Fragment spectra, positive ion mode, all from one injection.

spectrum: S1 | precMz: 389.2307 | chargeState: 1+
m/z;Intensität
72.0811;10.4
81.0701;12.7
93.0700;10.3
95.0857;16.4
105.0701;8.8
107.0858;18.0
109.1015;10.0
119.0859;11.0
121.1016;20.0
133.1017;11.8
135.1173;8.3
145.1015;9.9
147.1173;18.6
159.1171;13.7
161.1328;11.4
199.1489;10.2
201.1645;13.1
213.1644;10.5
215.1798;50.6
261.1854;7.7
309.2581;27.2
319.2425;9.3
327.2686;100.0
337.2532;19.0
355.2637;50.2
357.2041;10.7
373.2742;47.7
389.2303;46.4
Losses from the precursor: CH4O to 357.2041. Fragments with one fitting formula: 159.1171 C12H15+, 147.1173 C11H15+, 121.1016 C9H13+, 107.0858 C8H11+, 95.0857 C7H11+. tR 4.4 min.

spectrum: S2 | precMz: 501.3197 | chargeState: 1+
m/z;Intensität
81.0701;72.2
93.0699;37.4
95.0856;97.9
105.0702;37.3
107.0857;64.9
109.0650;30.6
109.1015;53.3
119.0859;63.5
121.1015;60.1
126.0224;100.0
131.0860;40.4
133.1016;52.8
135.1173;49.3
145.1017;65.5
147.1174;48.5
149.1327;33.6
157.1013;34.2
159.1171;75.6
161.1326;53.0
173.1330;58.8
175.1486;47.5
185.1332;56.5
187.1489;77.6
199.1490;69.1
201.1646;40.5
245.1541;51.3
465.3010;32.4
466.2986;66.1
Fragments with one fitting formula: 159.1171 C12H15+, 145.1017 C11H13+, 107.0857 C8H11+, 95.0856 C7H11+, 81.0701 C6H9+. tR 4.6 min.

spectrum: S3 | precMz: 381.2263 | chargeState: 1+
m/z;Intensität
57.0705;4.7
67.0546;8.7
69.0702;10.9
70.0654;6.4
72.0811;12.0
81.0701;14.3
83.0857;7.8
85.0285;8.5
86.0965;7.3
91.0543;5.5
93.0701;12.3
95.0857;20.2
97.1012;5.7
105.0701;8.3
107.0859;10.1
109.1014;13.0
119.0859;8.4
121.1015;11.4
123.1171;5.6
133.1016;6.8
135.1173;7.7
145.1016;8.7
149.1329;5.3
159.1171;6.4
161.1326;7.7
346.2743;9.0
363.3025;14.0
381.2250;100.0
Fragments with one fitting formula: 109.1014 C8H13+, 95.0857 C7H11+, 93.0701 C7H9+, 81.0701 C6H9+, 72.0811 C4H10N+. tR 4.6 min.

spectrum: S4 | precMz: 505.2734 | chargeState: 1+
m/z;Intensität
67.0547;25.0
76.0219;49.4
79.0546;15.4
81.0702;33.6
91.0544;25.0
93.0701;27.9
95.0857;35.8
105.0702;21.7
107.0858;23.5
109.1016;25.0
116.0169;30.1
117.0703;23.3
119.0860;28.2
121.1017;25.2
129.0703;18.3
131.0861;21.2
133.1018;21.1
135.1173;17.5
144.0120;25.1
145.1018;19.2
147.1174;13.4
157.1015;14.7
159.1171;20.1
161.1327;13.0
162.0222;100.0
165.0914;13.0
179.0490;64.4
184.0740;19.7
Main product ions: 162.0222 C5H8NO3S+, 76.0219 C2H6NS+. Best ion formula, uncertain: C27H41N2O5S+. tR 4.9 min.

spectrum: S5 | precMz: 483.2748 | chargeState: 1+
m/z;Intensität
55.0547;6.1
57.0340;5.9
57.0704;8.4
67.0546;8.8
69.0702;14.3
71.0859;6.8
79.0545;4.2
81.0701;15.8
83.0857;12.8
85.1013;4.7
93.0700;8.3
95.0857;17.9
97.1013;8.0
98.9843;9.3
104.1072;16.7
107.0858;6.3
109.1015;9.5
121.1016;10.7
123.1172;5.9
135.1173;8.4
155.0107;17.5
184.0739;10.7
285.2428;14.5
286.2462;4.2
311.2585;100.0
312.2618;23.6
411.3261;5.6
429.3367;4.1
Main product ions: 311.2585 C19H35O3+, 95.0857 C7H11+. Likely formula C22H43O9P ([M+H]+, ion C22H44O9P+). Likely class: Glycerophospholipids. tR 5.0 min.

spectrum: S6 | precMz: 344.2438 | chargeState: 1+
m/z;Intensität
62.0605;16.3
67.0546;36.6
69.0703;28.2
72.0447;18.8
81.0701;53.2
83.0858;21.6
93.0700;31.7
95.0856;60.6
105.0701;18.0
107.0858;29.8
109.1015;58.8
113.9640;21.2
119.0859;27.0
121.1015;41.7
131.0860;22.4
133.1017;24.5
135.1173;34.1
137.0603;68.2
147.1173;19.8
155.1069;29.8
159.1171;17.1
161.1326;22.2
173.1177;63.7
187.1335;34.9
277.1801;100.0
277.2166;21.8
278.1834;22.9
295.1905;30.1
Assigned ions: 277.1801 C17H25O3+, 137.0603 C8H9O2+. Best ion formula, uncertain: C18H34NO5+. tR 5.1 min.

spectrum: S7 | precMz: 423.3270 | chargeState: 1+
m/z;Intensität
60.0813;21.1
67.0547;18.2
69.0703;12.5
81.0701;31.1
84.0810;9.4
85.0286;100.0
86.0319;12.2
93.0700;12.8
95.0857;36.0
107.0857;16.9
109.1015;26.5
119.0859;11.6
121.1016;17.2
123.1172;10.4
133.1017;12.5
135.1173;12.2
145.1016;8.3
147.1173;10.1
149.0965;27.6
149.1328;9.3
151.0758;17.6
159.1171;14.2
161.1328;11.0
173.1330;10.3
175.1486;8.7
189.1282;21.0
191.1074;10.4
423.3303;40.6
Composition C29H43O2+; not identified further. This scan alone may not settle the call. tR 5.1 min.

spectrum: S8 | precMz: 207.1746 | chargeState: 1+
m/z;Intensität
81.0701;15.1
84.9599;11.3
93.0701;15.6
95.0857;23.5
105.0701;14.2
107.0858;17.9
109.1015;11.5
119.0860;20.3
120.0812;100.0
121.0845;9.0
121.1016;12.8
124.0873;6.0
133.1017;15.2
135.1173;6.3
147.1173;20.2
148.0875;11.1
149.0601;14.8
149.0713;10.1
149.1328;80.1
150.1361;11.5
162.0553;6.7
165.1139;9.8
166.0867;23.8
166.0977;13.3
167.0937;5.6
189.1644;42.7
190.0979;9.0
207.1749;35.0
Losses from the precursor: H2O to 189.1644. Fragments with one fitting formula: 149.1328 C11H17+, 147.1173 C11H15+, 119.0860 C9H11+, 107.0858 C8H11+, 95.0857 C7H11+. tR 5.5 min.

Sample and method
Species: Mus musculus
Mass spectrometer: Q-Exactive
Preparation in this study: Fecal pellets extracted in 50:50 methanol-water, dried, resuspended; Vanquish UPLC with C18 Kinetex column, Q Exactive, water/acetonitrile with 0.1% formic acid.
Material: feces
Data set: assorted dataset
Keywords: hypoxia atherosclerosis sleep apnea
